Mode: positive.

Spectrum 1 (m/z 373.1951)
86.0975:20 101.0711:21[C4H9N2O+] 102.0556:53[C4H8NO2+] 110.0714:21 116.0712:16[C5H10NO2+] 120.0808:33[C8H10N+] 129.0657:23[C5H9N2O2+] 129.1022:32[C6H13N2O+] 130.0501:30[C5H8NO3+] 143.1187:16[C7H15N2O+] 147.0762:27[C5H11N2O3+] 147.1128:22[C6H15N2O2+] 155.0810:26[C7H11N2O2+] 157.1319:28 158.0906:15 173.0921:48[C7H13N2O3+] 175.1186:100 185.1293:20[C9H17N2O2+ loss of C8H12O5] 199.1798:18[C11H23N2O+ loss of C6H6O6] 201.0863:41[C8H13N2O4+ loss of C9H16O3] 215.1363:41 227.1033:21[C10H15N2O4+ loss of C7H14O3] 244.1643:21 260.1611:15 269.1241:30[C13H19NO5+•] 287.1338:29 289.1595:24 304.1607:52
What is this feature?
Best ion formula, uncertain: C17H29N2O7+. This ion alone may not settle the call. Elutes at 2.6 min.

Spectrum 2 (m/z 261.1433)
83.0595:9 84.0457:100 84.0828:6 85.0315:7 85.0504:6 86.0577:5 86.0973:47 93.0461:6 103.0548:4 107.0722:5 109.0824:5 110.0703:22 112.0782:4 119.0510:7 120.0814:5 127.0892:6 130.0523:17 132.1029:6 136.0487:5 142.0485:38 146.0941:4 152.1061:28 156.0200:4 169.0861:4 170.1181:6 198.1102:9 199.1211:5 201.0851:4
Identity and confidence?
Best ion formula, uncertain: C11H21N2O5+. Elutes at 2.3 min.

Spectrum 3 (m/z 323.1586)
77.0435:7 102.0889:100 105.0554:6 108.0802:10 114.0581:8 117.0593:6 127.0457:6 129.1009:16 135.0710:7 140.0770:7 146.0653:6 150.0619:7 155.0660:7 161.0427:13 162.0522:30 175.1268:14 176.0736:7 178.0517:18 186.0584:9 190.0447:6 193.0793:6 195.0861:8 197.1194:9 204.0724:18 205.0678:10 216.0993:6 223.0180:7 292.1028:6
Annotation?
Low-mass fragments fit 108.0802 C7H10N+, 105.0554 C4H9O3+. Elutes at 2.2 min.

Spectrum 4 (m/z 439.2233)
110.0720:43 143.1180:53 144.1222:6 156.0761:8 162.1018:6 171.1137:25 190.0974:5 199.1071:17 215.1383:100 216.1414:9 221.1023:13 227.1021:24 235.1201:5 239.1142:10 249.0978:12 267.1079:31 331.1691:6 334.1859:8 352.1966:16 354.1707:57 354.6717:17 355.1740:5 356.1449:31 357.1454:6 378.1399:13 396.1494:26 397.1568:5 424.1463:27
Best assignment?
Low-mass fragments fit 162.1018 C9H12N3+, 156.0761 C6H10N3O2+. Elutes at 2.7 min.

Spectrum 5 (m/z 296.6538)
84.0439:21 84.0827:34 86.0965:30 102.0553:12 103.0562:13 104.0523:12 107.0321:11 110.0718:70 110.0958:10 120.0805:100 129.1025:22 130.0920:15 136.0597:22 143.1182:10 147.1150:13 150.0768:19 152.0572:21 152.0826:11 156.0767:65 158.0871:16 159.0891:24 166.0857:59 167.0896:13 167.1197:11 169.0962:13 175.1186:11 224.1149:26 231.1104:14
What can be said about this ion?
Low-mass fragments fit 86.0965 C5H12N+, 84.0439 C4H6NO+. Commonly read as 86.0965 (leucine or isoleucine immonium), 84.0439 (glutamate or glutamine fragment), though other structures fit. Elutes at 2.3 min.

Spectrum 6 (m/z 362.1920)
84.0819:18 86.0974:16[C5H12N+] 110.0733:14 120.0806:9[C8H10N+] 129.1030:33[C6H13N2O+] 130.0850:8 132.1021:12[C6H14NO2+] 136.0747:9[C8H10NO+] 140.0705:42[C7H10NO2+] 142.0881:8 147.1114:9 158.0810:12[C7H12NO3+] 159.0765:8[C6H11N2O3+] 168.0649:13[C8H10NO3+ loss of C7H18N2O4] 175.1209:16 185.0905:20 187.1069:10[C8H15N2O3+ loss of C7H13NO4] 197.1301:15 200.1369:8 203.1022:100[C8H15N2O4+ loss of C7H13NO3] 213.0892:10 226.1172:18[C10H16N3O3+ loss of C5H12O4] 231.0963:22[C9H15N2O5+ loss of C6H13NO2] 243.1332:22[C11H19N2O4+ loss of C4H9NO3] 244.1319:13 245.1142:43[C10H17N2O5+ loss of C5H11NO2] 246.1193:8 284.1224:14[C12H18N3O5+ loss of C3H10O2]
Identity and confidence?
Best ion formula, uncertain: C15H28N3O7+. This ion alone may not settle the call. Elutes at 2.5 min.

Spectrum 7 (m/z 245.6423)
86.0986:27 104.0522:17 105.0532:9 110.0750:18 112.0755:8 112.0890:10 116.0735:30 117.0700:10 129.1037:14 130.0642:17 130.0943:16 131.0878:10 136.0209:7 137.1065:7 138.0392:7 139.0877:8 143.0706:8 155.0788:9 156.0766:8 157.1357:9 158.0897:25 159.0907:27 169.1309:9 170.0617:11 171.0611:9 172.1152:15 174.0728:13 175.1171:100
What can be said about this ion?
Not annotated. Elutes at 2.1 min.

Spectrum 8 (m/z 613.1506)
97.0288:32[C5H5O2+] 136.0642:100 150.0768:9 152.0570:44[C5H6N5O+] 185.0930:9 188.0712:17[C11H10NO2+] 204.1292:9 205.0951:13 212.1033:11 212.1408:8 226.0826:11 227.1016:10 230.1112:9 232.0812:21 244.1247:11 250.0906:10 268.1018:8 274.1169:12 302.1149:10 309.0357:18 315.1699:9 348.0630:53 349.0688:16 354.1417:9 373.1964:11 380.0904:9 410.1847:9 462.1220:20
What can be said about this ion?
Tentatively Nc1nc2c(ncn2C2OC(CO)C(OP(=O)(O)OCC3OC(n4cnc5c(N)ncnc54)C(O)C3O)C2O)c(=O)[nH]1 or a related isomer (C20H25N10O11P, [M+H]+). Likely class: Purine nucleotides. Elutes at 2.2 min.
Chance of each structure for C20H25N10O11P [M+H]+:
  0.20 Nc1nc2c(ncn2C2OC(COP(=O)(O)OC3C(CO)OC(n4cnc5c(N)ncnc54)C3O)C(O)C2O)c(=O)[nH]1
  0.16 Nc1nc2c(ncn2C2OC(CO)C(OP(=O)(O)OCC3OC(n4cnc5c(N)ncnc54)C(O)C3O)C2O)c(=O)[nH]1
  0.13 Nc1nc2c(ncn2C2OC(CO)C(O)C2OP(=O)(O)OCC2OC(n3cnc4c(N)ncnc43)C(O)C2O)c(=O)[nH]1
  0.04 COC1OC(n2cnc3c(N)ncnc32)C(O)C1OP(=O)(O)OCC1OC(n2cnc3c(=O)[nH]c(N)nc32)C(O)C1O
  0.04 COC1OC(n2cnc3c(=O)[nH]c(N)nc32)C(OP(=O)(O)OCC2OC(n3cnc4c(N)ncnc43)C(O)C2O)C1O
  0.43 other

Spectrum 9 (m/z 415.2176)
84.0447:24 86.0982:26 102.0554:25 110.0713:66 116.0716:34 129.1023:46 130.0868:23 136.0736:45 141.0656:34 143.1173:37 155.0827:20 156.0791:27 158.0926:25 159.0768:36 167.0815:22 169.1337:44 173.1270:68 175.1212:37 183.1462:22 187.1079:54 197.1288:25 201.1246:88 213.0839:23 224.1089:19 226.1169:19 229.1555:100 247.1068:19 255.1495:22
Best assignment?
Low-mass fragments fit 141.0656 C6H9N2O2+, 130.0868 C6H12NO2+, 102.0554 C4H8NO2+, 84.0447 C4H6NO+. Commonly read as 84.0447 (glutamate or glutamine fragment), though other structures fit. Elutes at 2.7 min.

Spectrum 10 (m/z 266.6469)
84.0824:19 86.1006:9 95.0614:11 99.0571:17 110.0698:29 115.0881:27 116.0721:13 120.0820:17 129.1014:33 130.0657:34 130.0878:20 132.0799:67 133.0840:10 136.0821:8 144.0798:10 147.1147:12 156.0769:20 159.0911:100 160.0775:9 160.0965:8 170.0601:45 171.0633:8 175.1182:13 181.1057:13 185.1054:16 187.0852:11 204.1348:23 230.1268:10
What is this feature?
No annotation. Elutes at 2.4 min.

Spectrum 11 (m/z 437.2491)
86.0986:5 102.0545:6[C4H8NO2+] 108.0436:5[C6H6NO+] 110.0726:45 116.0736:6 123.0396:5[C2H7N2O4+] 129.0689:8[C10H9+] 130.0869:8[C6H12NO2+] 136.0786:15 156.0777:100 157.0789:17 157.1305:6 165.0559:16 166.0614:5 167.0868:12 182.0839:14[C12H10N2+•] 195.0735:6[C4H11N4O5+] 207.1241:7[C10H15N4O+] 212.0980:17 213.0844:11[C7H11N5O3+•] 214.0974:5[C12H12N3O+] 235.1189:37[C11H15N4O2+] 236.1199:7 253.1283:39[C11H17N4O3+ loss of C9H16N2O2] 254.1228:5 264.1212:4 272.1966:4[C13H26N3O3+ loss of C7H7N3O2] 344.6642:5
Identity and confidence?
Ion C20H33N6O5+, likely [M+H]+ of C20H32N6O5; structure open. Elutes at 1.9 min.
Chance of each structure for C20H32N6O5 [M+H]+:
  0.11 CCC(C)C(NC(=O)C(C)N)C(=O)N1CCCC1C(=O)NC(Cc1cnc[nH]1)C(=O)O (in silico)
  0.07 CC(C)CC(NC(=O)C(C)N)C(=O)N1CCCC1C(=O)NC(Cc1cnc[nH]1)C(=O)O (in silico)
  0.82 other

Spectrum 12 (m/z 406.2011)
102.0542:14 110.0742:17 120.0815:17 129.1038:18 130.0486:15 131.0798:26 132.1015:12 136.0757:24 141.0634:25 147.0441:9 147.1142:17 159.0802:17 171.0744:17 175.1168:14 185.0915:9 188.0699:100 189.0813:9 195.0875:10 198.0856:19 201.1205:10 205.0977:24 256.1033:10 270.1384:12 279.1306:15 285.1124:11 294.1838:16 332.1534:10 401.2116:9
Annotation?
Low-mass fragments fit 120.0815 C8H10N+, 102.0542 C4H8NO2+. Commonly read as 120.0815 (phenylalanine immonium), though other structures fit. Elutes at 2.4 min.

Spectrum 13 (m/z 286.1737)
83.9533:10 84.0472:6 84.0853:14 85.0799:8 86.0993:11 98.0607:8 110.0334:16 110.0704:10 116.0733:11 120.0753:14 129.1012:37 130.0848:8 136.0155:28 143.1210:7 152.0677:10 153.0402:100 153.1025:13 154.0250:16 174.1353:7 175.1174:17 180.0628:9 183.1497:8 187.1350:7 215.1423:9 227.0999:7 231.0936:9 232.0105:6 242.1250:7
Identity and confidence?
No confident match or formula. Elutes at 1.1 min.

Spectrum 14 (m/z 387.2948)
84.0468:12 84.0818:69[C5H10N+] 86.0993:10 102.0540:14 102.0920:11[C5H12NO+] 110.0736:15 129.0640:9 129.1038:9 129.1383:18[C7H17N2+] 130.0857:7[C6H12NO2+] 136.0747:11 138.1277:38[C9H16N+] 140.1055:21 141.0614:17 143.1189:9[C7H15N2O+] 159.0756:54[C6H11N2O3+] 175.1435:9[C8H19N2O2+] 183.1487:100[C10H19N2O+] 184.1494:17 187.0695:11 197.1265:17 211.1774:20 215.1400:12[C10H19N2O3+ loss of C9H20N2O] 228.2060:45[C12H26N3O+ loss of C7H13NO3] 231.1659:9 256.2017:13[C13H26N3O2+ loss of C6H13NO2] 274.2077:35 387.2957:40[C19H39N4O4+ (precursor)]
Annotation?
Ion C19H39N4O4+, likely [M+H]+ of C19H38N4O4; structure open. A better scan would help confirm this. Elutes at 2.1 min.

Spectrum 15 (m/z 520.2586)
84.0461:11 86.0970:13[C5H12N+] 102.0554:31[C4H8NO2+] 110.0748:17 129.1031:20[C6H13N2O+] 130.0536:16 131.0808:21[C5H11N2O2+] 133.0622:12 141.0671:100 143.1187:14[C7H15N2O+] 159.0742:13 185.0897:19[C6H11N5O2+•] 187.0717:15[C7H11N2O4+] 187.1080:14[C8H15N2O3+] 197.1268:31[C8H15N5O+•] 203.0733:16[C15H9N+•] 209.1347:18 215.1370:23 217.0830:15[C8H13N2O5+] 231.1000:12 237.1352:13[C11H17N4O2+] 242.1069:14 243.1344:18[C11H19N2O4+] 259.1018:21[C8H19O9+] 260.1148:11[C12H14N5O2+] 270.1077:87[C11H16N3O5+] 288.1152:19[C6H18N5O8+] 371.1541:19[C15H23N4O7+ loss of C6H15NO3]
Annotation?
Ion C21H38N5O10+, likely [M+H]+ of C21H37N5O10; structure open. Elutes at 2.5 min.

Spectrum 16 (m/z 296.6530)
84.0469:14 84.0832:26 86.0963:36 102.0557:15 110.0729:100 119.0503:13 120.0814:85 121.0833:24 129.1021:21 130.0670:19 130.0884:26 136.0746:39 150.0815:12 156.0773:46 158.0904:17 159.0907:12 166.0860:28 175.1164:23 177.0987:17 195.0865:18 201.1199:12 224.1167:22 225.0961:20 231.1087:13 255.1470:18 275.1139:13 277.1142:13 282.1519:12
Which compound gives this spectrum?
Low-mass fragments fit 86.0963 C5H12N+. Commonly read as 86.0963 (leucine or isoleucine immonium), though other structures fit. Elutes at 2.4 min.

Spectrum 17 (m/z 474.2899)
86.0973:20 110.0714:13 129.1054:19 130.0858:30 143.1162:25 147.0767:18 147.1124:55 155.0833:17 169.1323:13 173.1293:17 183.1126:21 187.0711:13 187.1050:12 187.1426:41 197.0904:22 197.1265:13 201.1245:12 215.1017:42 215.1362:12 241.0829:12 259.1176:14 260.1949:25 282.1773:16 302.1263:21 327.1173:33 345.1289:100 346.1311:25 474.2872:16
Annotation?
Low-mass fragments fit 147.1124 C6H15N2O2+, 86.0973 C5H12N+. Commonly read as 86.0973 (leucine or isoleucine immonium), though other structures fit. Elutes at 2.6 min.

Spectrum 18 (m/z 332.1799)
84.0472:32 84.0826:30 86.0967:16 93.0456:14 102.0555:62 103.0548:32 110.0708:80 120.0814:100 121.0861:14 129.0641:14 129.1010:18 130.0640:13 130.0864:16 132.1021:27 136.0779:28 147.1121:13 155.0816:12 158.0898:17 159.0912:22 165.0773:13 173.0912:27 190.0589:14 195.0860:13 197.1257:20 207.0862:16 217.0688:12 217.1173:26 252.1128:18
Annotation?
Mass differences fit C8H13NO5 to 129.1010. Low-mass fragments fit 159.0912 C10H11N2+, 147.1121 C6H15N2O2+, 120.0814 C8H10N+, 110.0708 C5H8N3+, 103.0548 C8H7+, 102.0555 C4H8NO2+, 86.0967 C5H12N+. Commonly read as 159.0912 (tryptophan immonium), 120.0814 (phenylalanine immonium), 110.0708 (histidine immonium), though other structures fit. Candidate ion formulas, none certain: C14H26N3O6+ 0.15. Elutes at 2.4 min.

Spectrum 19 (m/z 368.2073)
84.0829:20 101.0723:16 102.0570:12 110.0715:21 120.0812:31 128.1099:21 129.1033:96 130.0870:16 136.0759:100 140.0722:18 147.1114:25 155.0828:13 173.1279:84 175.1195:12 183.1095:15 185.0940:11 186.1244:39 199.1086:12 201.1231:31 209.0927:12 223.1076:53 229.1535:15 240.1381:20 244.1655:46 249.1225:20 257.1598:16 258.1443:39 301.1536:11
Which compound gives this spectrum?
Low-mass fragments fit 136.0759 C8H10NO+, 130.0870 C6H12NO2+, 120.0812 C8H10N+. Commonly read as 136.0759 (tyrosine immonium), 120.0812 (phenylalanine immonium), though other structures fit. Elutes at 2.7 min.

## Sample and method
Source: Mus musculus
Mass spectrometer: maXis 4G
Sample metadata: treatment: glycocholic acid gavage; material: ileum; extract: methanol-water (7:3)
Data set: Bile acids gavage experiment
Accession: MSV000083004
